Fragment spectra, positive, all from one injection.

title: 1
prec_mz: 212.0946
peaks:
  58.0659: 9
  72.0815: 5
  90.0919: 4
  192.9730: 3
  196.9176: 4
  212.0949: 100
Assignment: [M+H]+ of C7H17NO4S; best candidate, uncertain: C[N+](C)(CCO)CCCS(=O)(=O)[O-]. Class: Organic sulfonic acids and derivatives. RT = 1168 s Energy setting: 40.
Annotated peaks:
- 212.0949 C7H18NO4S+ precursor
- 90.0919 C4H12NO+ (loss of C3H6O3S)
- 72.0815 C4H10N+ (loss of C3H8O4S)
- 58.0659 C3H8N+ (loss of C4H10O4S)
Possible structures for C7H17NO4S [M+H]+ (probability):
- 0.58 C[N+](C)(CCO)CCCS(=O)(=O)[O-]
- 0.42 something else

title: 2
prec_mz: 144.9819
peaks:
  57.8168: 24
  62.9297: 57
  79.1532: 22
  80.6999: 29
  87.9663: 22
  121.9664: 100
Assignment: Reads as inorganic or metal-containing ion. This scan alone may not settle the call. RT = 1433 s Energy setting: 40.

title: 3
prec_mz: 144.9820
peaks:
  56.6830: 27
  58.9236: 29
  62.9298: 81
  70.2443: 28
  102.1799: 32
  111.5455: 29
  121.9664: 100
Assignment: Reads as inorganic or metal-containing ion. This scan alone may not settle the call. RT = 1355 s Energy setting: 40.

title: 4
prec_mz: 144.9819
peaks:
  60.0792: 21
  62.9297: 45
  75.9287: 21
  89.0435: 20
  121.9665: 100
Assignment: Reads as inorganic or metal-containing ion. RT = 1047 s Energy setting: 40.

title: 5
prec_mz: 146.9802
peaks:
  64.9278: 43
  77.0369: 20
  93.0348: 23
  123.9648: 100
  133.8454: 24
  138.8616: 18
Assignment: Reads as inorganic or metal-containing ion. RT = 1063 s Energy setting: 40.

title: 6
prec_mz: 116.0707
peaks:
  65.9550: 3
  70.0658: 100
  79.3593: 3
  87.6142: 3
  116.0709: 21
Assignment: The ion is C5H10NO2+. Class: Carboxylic acids and derivatives. This scan alone may not settle the call. RT = 1025 s Energy setting: 40.
Annotated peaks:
- 116.0709 C5H10NO2+ precursor
- 70.0658 C4H8N+ (loss of CH2O2)
Possible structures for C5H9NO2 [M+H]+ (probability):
- 0.26 Proline, O=C(O)C1CCCN1
- 0.74 something else

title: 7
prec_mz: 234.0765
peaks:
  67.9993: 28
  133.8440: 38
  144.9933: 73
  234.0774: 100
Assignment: Tentative composition C7H17NNaO4S+. Class: Organic sulfonic acids and derivatives. RT = 1394 s Energy setting: 40.
Annotated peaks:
- 234.0774 C7H17NNaO4S+ precursor
- 144.9933 C3H6NaO3S+ (loss of C4H11NO)

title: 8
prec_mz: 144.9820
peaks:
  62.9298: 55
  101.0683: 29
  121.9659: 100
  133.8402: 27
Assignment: Reads as inorganic or metal-containing ion. RT = 1123 s Energy setting: 40.

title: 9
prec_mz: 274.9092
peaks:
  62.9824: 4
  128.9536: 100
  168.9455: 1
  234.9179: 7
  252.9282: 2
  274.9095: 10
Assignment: Reads as inorganic or metal-containing ion. RT = 1453 s Energy setting: 40.

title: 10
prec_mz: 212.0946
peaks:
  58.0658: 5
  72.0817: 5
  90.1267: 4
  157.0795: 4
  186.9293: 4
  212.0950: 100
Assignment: [M+H]+ of C7H17NO4S; best candidate, uncertain: C[N+](C)(CCO)CCCS(=O)(=O)[O-]. RT = 1091 s Energy setting: 40.

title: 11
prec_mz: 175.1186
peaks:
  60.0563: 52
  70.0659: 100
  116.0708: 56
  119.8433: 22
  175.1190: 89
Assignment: Tentatively Arginine, NC(N)=NCCCC(N)C(=O)O or a related isomer (C6H14N4O2, [M+H]+). Class: Carboxylic acids and derivatives. RT = 1164 s Energy setting: 40.
Annotated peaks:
- 175.1190 C6H15N4O2+ precursor
- 116.0708 C5H10NO2+ (loss of CH5N3)
- 70.0659 C4H8N+ (loss of C2H7N3O2)
Possible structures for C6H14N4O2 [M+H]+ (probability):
- 0.44 Arginine, NC(N)=NCCCC(N)C(=O)O
- 0.56 something else

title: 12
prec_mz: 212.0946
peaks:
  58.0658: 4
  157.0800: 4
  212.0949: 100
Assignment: Ion C7H18NO4S+, likely [M+H]+ of C7H17NO4S; structure open. This scan alone may not settle the call. RT = 1322 s Energy setting: 40.
Annotated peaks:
- 212.0949 C7H18NO4S+ precursor
- 58.0658 C3H8N+ (loss of C4H10O4S)
Possible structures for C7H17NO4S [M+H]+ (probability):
- 0.10 C[N+](C)(CCO)CCCS(=O)(=O)[O-]
- 0.90 something else

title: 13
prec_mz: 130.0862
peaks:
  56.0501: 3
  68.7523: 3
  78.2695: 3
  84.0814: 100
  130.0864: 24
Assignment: [M+H]+ of C6H11NO2; best candidate, uncertain: Pipecolic acid, O=C(O)C1CCCCN1. Class: Carboxylic acids and derivatives. RT = 1116 s Energy setting: 40.
Annotated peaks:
- 130.0864 C6H12NO2+ precursor
- 84.0814 C5H10N+ (loss of CH2O2)
Possible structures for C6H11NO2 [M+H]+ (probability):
- 0.67 Pipecolic acid, O=C(O)C1CCCCN1
- 0.33 something else

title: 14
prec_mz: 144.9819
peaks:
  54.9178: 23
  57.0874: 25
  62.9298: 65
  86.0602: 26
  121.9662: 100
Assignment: Reads as inorganic or metal-containing ion. RT = 1200 s Energy setting: 40.

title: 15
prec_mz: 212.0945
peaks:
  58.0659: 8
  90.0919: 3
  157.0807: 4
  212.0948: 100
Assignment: Tentative composition C7H18NO4S+. RT = 1245 s Energy setting: 40.
Annotated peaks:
- 212.0948 C7H18NO4S+ precursor
- 90.0919 C4H12NO+ (loss of C3H6O3S)
- 58.0659 C3H8N+ (loss of C4H10O4S)
Possible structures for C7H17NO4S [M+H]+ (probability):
- 0.32 C[N+](C)(CCO)CCCS(=O)(=O)[O-]
- 0.15 3-[3-hydroxypropyl(methyl)amino]propane-1-sulfonic acid, CN(CCCO)CCCS(=O)(=O)O
- 0.53 something else

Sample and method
Acquired on: Thermo Q Exactive Orbitrap
Run type: medium control
Material: DMEM with 10% fetal bovine serum
Sample metadata: chromatography: HILIC; SeQuant ZIC-pHILIC 5um polymer, 150x2.1mm; group: +DON
Study: Identifying a tryptophan derivative in hydrogen peroxide-treated cell culture medium
